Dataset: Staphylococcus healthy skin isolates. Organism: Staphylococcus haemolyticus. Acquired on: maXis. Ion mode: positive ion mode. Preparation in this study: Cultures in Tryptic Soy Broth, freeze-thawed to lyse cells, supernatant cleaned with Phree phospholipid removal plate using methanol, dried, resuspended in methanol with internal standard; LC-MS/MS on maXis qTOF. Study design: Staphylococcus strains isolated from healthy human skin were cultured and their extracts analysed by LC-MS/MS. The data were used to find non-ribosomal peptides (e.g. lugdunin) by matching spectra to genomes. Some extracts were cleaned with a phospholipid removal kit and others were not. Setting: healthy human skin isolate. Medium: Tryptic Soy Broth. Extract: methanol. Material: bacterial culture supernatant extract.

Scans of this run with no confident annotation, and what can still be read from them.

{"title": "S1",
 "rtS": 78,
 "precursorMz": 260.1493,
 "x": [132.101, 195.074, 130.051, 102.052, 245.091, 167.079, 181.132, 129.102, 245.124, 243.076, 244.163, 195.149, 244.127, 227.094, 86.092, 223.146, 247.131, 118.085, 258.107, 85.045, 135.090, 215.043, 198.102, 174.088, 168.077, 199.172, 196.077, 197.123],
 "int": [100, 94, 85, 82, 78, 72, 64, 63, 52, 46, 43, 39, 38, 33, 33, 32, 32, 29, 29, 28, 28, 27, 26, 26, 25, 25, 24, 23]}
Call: Ion formula probably C12H22NO5+. Some main peaks are unassigned, so the spectrum may be mixed.

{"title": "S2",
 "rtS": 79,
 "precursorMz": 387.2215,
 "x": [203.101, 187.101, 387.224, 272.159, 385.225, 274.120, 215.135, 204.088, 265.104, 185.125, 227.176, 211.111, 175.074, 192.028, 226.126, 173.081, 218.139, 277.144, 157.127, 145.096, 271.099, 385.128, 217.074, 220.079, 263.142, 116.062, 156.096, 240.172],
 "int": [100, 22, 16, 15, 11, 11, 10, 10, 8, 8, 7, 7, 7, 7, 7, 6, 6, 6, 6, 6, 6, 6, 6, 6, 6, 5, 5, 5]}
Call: Likely formula C17H30N4O6 ([M+H]+, ion C17H31N4O6+). Likely class: Polypeptides. This scan alone may not settle the call.
Peak formulas, by exact mass: 145.096 = C6H13N2O2+ | 175.074 = C11H11O2+ | 192.028 = C9H6NO4+ | 203.101 = C8H15N2O4+ | 204.088 = C8H14NO5+ | 211.111 = C15H15O+ | 218.139 = C10H20NO4+ | 226.126 = C8H20NO6+ | 227.176 = C12H23N2O2+ | 240.172 = C12H22N3O2+ | 265.104 = C14H17O5+ | 272.159 = C12H22N3O4+ | 274.120 = C14H16N3O3+ | 387.224 = C17H31N4O6+ precursor

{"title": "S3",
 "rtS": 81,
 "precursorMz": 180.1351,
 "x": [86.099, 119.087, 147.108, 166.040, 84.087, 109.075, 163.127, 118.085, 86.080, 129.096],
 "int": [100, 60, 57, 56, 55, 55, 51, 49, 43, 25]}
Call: Ion formula probably C9H19NNaO+. This ion alone may not settle the call. Some main peaks are unassigned, so the spectrum may be mixed.

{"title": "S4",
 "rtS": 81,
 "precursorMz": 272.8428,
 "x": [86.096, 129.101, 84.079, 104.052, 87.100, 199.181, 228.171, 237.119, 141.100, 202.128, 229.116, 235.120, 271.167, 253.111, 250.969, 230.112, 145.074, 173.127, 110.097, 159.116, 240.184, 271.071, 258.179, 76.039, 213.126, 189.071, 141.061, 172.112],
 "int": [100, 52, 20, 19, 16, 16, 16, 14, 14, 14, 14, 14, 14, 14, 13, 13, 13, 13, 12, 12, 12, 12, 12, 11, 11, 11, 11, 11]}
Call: Unknown.

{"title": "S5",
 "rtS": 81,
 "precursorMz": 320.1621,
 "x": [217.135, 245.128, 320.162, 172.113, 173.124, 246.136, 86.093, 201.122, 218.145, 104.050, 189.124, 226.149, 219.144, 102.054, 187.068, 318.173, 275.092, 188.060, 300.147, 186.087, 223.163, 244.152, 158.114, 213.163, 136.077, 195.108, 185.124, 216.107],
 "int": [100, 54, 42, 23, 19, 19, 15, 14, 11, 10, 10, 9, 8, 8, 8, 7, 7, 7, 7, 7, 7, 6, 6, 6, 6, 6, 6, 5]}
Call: Likely formula C13H25N3O4S ([M+H]+, ion C13H26N3O4S+). This scan alone may not settle the call.
Chance of each structure for C13H25N3O4S [M+H]+: Met-Leu-Gly, CSCCC(N)C(=O)NC(CC(C)C)C(=O)NCC(=O)O: 0.10 | Met-Ile-Gly, CCC(C)C(NC(=O)C(N)CCSC)C(=O)NCC(=O)O: 0.10 | not listed: 0.80
Peak formulas, by exact mass: 102.054 = C4H8NO2+ | 104.050 = C7H6N+ | 172.113 = C12H14N+ | 186.087 = C7H12N3O3+ | 189.124 = C8H17N2O3+ | 201.122 = C9H17N2O3+ | 216.107 = C10H18NO2S+ | 223.163 = C9H23N2O4+ | 244.152 = C12H22NO4+ | 320.162 = C13H26N3O4S+ precursor

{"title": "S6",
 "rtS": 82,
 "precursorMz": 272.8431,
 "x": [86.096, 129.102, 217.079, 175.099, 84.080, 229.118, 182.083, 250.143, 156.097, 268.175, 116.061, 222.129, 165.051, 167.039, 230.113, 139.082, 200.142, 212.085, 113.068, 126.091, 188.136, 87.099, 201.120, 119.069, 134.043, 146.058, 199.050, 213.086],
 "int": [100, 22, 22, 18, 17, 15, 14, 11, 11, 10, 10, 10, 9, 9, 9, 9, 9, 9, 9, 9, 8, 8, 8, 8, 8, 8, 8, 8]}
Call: Not annotated.

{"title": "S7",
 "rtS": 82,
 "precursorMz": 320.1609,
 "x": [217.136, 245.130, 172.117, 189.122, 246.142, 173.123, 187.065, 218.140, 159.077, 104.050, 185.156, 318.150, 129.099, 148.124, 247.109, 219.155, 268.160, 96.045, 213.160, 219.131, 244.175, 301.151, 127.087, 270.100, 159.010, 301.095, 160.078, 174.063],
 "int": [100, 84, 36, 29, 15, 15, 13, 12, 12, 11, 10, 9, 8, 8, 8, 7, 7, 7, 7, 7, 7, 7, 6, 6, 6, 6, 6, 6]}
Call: Likely formula C13H25N3O4S ([M+H]+, ion C13H26N3O4S+). This scan alone may not settle the call.
Chance of each structure for C13H25N3O4S [M+H]+: Met-Leu-Gly, CSCCC(N)C(=O)NC(CC(C)C)C(=O)NCC(=O)O: 0.09 | Met-Ile-Gly, CCC(C)C(NC(=O)C(N)CCSC)C(=O)NCC(=O)O: 0.09 | not listed: 0.82
Peak formulas, by exact mass: 96.045 = C5H6NO+ | 104.050 = C7H6N+ | 127.087 = C6H11N2O+ | 159.010 = C6H7O3S+ | 159.077 = C6H11N2O3+ | 172.117 = C9H18NS+ | 185.156 = C11H21O2+ | 189.122 = C8H17N2O3+ | 213.160 = C11H21N2O2+ | 219.131 = C9H19N2O4+ | 219.155 = C10H23N2OS+ | 245.130 = C11H21N2O2S+ | 246.142 = C10H20N3O4+ | 247.109 = C10H19N2O3S+

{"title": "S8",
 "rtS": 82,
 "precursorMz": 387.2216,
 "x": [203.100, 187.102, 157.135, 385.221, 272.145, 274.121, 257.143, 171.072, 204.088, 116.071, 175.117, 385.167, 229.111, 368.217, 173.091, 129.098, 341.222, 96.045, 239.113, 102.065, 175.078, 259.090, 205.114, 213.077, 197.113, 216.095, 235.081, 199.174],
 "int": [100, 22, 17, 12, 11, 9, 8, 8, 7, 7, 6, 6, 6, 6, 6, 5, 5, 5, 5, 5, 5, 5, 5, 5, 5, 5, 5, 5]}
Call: Likely formula C17H30N4O6 ([M+H]+, ion C17H31N4O6+). This scan alone may not settle the call.
Peak formulas, by exact mass: 96.045 = C5H6NO+ | 102.065 = C3H8N3O+ | 116.071 = C5H10NO2+ | 157.135 = C8H17N2O+ | 173.091 = C7H13N2O3+ | 175.117 = C6H15N4O2+ | 197.113 = C6H17N2O5+ | 203.100 = C8H15N2O4+ | 204.088 = C8H14NO5+ | 213.077 = C10H13O5+ | 239.113 = C10H15N4O3+ | 257.143 = C7H21N4O6+ | 259.090 = C10H15N2O6+ | 274.121 = C14H16N3O3+ | 341.222 = C16H29N4O4+

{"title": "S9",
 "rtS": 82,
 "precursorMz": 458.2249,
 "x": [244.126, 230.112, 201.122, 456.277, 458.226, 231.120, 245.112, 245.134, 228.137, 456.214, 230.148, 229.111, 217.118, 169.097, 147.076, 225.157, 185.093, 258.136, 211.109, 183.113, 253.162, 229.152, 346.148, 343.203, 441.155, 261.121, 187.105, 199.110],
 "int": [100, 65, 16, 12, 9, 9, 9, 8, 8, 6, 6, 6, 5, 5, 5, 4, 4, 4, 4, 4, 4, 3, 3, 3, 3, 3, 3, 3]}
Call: Likely formula C19H31N5O8 ([M+H]+, ion C19H32N5O8+). This scan alone may not settle the call.
Chance of each structure for C19H31N5O8 [M+H]+: CC(C)C(NC(=O)C(N)CCC(=O)O)C(=O)N1CCCC1C(=O)NC(CC(N)=O)C(=O)O (in silico): 0.11 | not listed: 0.89
Peak formulas, by exact mass: 147.076 = C5H11N2O3+ | 169.097 = C8H13N2O2+ | 201.122 = C9H17N2O3+ | 217.118 = C9H17N2O4+ | 228.137 = C15H18NO+ | 229.111 = C12H13N4O+ | 230.112 = C9H16N3O4+ | 230.148 = C10H20N3O3+ | 231.120 = C11H19O5+ | 245.112 = C10H17N2O5+ | 458.226 = C19H32N5O8+ precursor

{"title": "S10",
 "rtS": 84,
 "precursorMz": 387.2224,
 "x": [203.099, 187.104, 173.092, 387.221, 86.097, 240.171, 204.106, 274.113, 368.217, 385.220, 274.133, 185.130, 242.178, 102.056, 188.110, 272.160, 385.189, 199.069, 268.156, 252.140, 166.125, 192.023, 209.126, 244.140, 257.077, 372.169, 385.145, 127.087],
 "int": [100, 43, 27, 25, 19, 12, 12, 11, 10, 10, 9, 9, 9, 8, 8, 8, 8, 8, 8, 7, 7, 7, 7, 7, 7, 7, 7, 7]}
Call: Ion formula C17H31N4O6+; adduct and structure open. This scan alone may not settle the call.

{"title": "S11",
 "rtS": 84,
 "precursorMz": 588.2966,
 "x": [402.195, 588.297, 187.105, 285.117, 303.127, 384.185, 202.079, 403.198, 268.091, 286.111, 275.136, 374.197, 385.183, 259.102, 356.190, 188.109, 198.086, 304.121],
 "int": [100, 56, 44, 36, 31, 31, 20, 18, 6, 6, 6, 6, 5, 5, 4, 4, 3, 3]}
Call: Ion formula probably C24H42N7O10+.

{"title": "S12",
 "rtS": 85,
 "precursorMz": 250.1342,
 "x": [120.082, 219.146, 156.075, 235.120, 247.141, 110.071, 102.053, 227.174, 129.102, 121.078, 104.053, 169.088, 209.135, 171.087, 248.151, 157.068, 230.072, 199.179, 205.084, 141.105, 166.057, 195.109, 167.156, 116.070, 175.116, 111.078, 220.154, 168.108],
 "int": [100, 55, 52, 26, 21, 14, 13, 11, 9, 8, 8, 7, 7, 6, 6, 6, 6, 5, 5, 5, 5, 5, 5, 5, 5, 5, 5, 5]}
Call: By mass alone: 167.156 C10H19N2+.

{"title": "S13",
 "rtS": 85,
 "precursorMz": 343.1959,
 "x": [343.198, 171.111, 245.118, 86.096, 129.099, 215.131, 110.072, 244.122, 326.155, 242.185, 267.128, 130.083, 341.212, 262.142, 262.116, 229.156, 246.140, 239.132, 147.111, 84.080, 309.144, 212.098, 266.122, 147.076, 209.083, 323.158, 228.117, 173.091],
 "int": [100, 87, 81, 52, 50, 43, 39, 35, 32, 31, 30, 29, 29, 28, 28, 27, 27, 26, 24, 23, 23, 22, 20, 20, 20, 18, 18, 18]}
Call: Ion formula probably C15H27N4O5+. This scan alone may not settle the call.
Peak formulas, by exact mass: 84.080 = C5H10N+ | 86.096 = C5H12N+ | 110.072 = C5H8N3+ | 147.076 = C5H11N2O3+ | 147.111 = C6H15N2O2+ | 171.111 = C8H15N2O2+ | 173.091 = C7H13N2O3+ | 229.156 = C11H21N2O3+ | 239.132 = C14H15N4+ | 242.185 = C12H24N3O2+ | 262.116 = C13H16N3O3+ | 343.198 = C15H27N4O5+ precursor

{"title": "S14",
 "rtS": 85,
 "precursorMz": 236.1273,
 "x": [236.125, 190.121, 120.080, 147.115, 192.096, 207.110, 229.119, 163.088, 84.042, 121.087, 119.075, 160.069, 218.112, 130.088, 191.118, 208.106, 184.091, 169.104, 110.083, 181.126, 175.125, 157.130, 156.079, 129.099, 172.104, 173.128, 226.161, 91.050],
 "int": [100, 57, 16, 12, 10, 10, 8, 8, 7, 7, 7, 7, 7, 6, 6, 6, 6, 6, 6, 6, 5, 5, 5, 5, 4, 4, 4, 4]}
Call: Likely formula C13H17NO3 ([M+H]+, ion C13H18NO3+).
Peak formulas, by exact mass: 120.080 = C8H10N+ | 121.087 = C5H13O3+ | 130.088 = C6H12NO2+ | 147.115 = C11H15+ | 156.079 = C11H10N+ | 190.121 = C12H16NO+

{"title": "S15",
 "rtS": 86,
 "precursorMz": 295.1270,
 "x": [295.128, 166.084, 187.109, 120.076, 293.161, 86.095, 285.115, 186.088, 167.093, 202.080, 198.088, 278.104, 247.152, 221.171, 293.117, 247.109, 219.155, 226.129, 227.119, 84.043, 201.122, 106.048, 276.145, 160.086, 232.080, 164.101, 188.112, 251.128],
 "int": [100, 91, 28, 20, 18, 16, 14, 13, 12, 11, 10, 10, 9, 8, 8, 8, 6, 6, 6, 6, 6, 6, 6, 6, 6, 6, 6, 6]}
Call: Tentatively Glutamylphenylalanine, NC(CCC(=O)NC(Cc1ccccc1)C(=O)O)C(=O)O (C14H18N2O5, [M+H]+).
Chance of each structure for C14H18N2O5 [M+H]+: Glutamylphenylalanine, NC(CCC(=O)NC(Cc1ccccc1)C(=O)O)C(=O)O: 0.58 | 4-amino-4-[(1-carboxy-2-phenylethyl)carbamoyl]butanoic acid, NC(CCC(=O)O)C(=O)NC(Cc1ccccc1)C(=O)O: 0.03 | not listed: 0.39
Peak formulas, by exact mass: 84.043 = C4H6NO+ | 86.095 = C5H12N+ | 106.048 = C3H8NO3+ | 167.093 = C6H15O5+ | 187.109 = C8H15N2O3+ | 247.109 = C13H15N2O3+ | 278.104 = C14H16NO5+ | 295.128 = C14H19N2O5+ precursor

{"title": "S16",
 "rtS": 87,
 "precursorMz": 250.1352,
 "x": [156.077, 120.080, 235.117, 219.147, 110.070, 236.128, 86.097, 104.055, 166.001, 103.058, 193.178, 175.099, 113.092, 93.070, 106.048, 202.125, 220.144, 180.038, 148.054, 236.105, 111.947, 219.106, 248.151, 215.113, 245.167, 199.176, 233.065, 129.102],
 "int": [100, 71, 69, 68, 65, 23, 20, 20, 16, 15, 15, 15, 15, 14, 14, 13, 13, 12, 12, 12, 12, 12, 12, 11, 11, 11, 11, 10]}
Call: By mass alone: 106.048 C3H8NO3+, 86.097 C5H12N+. Possible markers: 86.097 (leucine or isoleucine immonium).

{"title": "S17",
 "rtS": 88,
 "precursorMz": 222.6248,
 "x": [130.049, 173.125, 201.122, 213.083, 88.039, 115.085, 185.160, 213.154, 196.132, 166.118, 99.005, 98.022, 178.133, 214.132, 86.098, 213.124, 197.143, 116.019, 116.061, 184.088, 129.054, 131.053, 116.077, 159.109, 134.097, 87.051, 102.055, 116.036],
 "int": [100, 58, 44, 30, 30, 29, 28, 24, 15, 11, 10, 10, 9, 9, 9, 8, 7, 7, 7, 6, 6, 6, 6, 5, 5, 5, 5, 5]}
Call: Unassigned.

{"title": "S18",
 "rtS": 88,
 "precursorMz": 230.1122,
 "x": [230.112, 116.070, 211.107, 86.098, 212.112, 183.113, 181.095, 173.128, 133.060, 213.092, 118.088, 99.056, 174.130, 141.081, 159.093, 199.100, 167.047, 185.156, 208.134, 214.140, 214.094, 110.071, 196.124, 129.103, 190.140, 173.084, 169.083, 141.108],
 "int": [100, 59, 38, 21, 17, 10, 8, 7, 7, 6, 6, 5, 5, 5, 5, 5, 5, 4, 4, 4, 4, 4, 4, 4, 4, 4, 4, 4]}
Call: By mass alone: 118.088 C5H12NO2+, 116.070 C5H10NO2+, 86.098 C5H12N+.

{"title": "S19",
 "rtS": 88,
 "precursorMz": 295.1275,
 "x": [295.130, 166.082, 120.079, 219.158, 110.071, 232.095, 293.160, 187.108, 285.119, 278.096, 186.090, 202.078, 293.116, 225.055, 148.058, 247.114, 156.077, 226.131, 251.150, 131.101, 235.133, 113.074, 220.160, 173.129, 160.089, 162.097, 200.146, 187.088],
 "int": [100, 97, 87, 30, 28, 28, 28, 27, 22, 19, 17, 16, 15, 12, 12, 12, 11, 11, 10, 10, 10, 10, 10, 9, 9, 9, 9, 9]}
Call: Tentatively Glutamylphenylalanine, NC(CCC(=O)NC(Cc1ccccc1)C(=O)O)C(=O)O (C14H18N2O5, [M+H]+).
Chance of each structure for C14H18N2O5 [M+H]+: Glutamylphenylalanine, NC(CCC(=O)NC(Cc1ccccc1)C(=O)O)C(=O)O: 0.58 | not listed: 0.42
Peak formulas, by exact mass: 120.079 = C8H10N+ | 186.090 = C12H12NO+ | 187.088 = C11H11N2O+ | 187.108 = C8H15N2O3+ | 232.095 = C13H14NO3+ | 295.130 = C14H19N2O5+ precursor
